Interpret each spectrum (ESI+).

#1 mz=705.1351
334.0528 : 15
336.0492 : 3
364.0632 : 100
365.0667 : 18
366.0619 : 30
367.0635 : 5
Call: Likely alpha-Hydroxymidazolam, OCc1ncc2n1-c1ccc(Cl)cc1C(c1ccccc1F)=NC2 (C18H13ClFN3O, [2M+Na]+). Another ion of the same compound would help confirm this. RT 3.0 min.

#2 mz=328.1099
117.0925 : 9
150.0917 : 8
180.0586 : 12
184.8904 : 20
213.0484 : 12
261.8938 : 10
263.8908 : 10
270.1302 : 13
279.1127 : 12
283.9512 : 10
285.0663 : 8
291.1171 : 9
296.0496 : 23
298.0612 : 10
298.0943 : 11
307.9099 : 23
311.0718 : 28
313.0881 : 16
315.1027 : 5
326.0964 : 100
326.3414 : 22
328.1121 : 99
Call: Formula candidates: C17H18N3O2S+ (score 0.19, explains 48%). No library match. RT 5.8 min.

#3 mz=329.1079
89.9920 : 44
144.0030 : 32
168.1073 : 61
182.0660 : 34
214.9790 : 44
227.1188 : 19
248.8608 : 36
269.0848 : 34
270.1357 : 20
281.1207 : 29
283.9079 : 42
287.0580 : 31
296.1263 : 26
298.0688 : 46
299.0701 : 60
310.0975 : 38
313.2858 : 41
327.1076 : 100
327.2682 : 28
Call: Losses from the precursor: C3H6 to 287.0580, C2H4O2 to 269.0848. No confident formula. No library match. RT 6.0 min.

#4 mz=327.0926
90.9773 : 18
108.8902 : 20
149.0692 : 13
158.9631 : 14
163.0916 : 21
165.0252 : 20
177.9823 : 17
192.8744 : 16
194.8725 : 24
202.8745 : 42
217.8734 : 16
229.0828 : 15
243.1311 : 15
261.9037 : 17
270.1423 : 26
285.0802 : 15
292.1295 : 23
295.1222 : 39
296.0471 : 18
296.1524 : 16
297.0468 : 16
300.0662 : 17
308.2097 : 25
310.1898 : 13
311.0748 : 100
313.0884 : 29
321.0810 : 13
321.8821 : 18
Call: Losses from the precursor: CH5N to 296.0471, C2H2O to 285.0802. No confident formula. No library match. RT 7.1 min.

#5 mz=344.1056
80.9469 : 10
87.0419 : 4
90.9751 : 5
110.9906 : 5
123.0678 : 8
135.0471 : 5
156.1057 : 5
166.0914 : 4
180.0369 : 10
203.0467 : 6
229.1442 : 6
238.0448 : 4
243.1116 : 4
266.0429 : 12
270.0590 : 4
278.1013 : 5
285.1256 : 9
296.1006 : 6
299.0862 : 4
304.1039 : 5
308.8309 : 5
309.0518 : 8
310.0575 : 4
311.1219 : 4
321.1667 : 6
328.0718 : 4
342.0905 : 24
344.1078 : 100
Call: Losses from the precursor: CH4S to 296.1006. Low-mass fragments fit 87.0419 C4H7O2+. No confident formula. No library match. RT 7.5 min.

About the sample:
Organism: Homo sapiens
MS platform: maXis
Run type: standard
Title: DrugMetabolism
